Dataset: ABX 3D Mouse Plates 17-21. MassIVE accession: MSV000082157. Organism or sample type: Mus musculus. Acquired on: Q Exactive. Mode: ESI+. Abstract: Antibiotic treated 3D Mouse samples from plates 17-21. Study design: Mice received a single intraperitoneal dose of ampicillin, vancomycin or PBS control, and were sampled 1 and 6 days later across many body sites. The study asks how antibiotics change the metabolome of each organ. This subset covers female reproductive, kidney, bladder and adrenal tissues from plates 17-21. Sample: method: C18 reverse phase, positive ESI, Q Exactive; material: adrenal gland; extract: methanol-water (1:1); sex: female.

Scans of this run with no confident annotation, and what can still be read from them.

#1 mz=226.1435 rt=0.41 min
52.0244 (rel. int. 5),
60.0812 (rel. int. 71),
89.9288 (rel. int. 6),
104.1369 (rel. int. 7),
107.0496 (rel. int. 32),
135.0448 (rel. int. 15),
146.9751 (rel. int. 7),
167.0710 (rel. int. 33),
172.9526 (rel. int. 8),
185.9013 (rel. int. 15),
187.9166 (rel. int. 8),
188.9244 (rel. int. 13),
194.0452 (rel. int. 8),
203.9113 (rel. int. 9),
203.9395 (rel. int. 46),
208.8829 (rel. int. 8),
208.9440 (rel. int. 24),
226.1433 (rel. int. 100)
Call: C12H20NO3+; most likely C12H20NO3 as [M]+. No structure assigned.

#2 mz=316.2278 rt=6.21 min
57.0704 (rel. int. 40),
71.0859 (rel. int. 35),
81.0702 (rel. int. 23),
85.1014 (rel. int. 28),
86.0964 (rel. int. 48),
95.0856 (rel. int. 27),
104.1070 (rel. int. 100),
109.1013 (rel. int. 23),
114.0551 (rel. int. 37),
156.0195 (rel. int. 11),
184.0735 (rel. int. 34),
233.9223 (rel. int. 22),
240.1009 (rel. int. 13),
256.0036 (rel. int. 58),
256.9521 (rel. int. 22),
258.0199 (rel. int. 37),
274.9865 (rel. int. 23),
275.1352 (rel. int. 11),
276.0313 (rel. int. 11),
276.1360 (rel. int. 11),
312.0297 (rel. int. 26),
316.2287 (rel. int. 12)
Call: Fragments with one fitting formula: 114.0551 C5H8NO2+, 109.1013 C8H13+, 104.1070 C5H14NO+, 95.0856 C7H11+, 86.0964 C5H12N+, 85.1014 C6H13+, 81.0702 C6H9+, 71.0859 C5H11+, 57.0704 C4H9+. Often a marker: 104.1070 (choline); isomers are possible. No confident formula. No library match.

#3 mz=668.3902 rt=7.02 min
86.0965 (rel. int. 100) (C5H12N+),
146.9818 (rel. int. 93) (C2H5NaO4P+),
184.0733 (rel. int. 51),
485.3250 (rel. int. 100),
486.3270 (rel. int. 9),
609.3167 (rel. int. 37) (C30H51NaO9P+ loss of C3H9N)
Call: Ion formula probably C33H60NNaO9P+.

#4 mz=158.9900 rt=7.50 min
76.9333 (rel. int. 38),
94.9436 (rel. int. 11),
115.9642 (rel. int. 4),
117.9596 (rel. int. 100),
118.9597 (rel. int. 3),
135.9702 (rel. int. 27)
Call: Likely inorganic or metal-containing ion. (p = 0.80)

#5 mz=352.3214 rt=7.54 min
55.0185 (rel. int. 6) (C3H3O+),
55.0548 (rel. int. 7) (C4H7+),
57.0704 (rel. int. 17) (C4H9+),
67.0546 (rel. int. 47) (C5H7+),
69.0702 (rel. int. 32) (C5H9+),
71.0860 (rel. int. 16) (C5H11+),
81.0701 (rel. int. 83) (C6H9+),
83.0859 (rel. int. 24) (C6H11+),
93.0701 (rel. int. 13) (C7H9+),
95.0856 (rel. int. 100) (C7H11+),
97.1014 (rel. int. 18) (C7H13+),
107.0857 (rel. int. 7) (C8H11+),
109.1013 (rel. int. 54) (C8H13+),
121.1015 (rel. int. 12) (C9H13+),
123.1170 (rel. int. 32) (C9H15+),
135.1171 (rel. int. 7) (C10H15+),
137.1327 (rel. int. 12) (C10H17+),
161.1329 (rel. int. 12) (C12H17+),
317.2849 (rel. int. 14) (C22H37O+ loss of H2O + NH3),
335.2940 (rel. int. 86) (C22H39O2+ loss of NH3),
336.2982 (rel. int. 12),
352.3217 (rel. int. 13) (C22H42NO2+ precursor)
Call: A weak lead: FA 22:3, C22H38O2, [M+NH4]+. (p = 0.51)

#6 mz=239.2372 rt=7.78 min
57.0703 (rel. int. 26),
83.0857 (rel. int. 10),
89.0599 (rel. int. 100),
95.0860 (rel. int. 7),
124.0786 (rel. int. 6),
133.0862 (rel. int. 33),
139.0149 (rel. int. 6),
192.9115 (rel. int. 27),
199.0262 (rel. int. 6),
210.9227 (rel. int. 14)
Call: Ion formula C16H31O+; adduct and structure open. A better scan would help confirm this. Some main peaks are unassigned, so the spectrum may be mixed.

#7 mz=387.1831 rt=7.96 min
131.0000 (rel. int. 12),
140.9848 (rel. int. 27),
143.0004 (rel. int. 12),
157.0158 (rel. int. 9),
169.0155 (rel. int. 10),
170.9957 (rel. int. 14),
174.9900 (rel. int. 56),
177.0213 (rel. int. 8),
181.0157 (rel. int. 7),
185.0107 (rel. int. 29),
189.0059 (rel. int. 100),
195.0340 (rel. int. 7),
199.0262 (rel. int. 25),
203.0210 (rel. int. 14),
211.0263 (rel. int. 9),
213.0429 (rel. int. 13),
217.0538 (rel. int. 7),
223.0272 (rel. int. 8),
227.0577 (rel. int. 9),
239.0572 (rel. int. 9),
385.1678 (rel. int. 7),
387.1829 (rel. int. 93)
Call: Likely metal adduct ion. (p = 0.83)
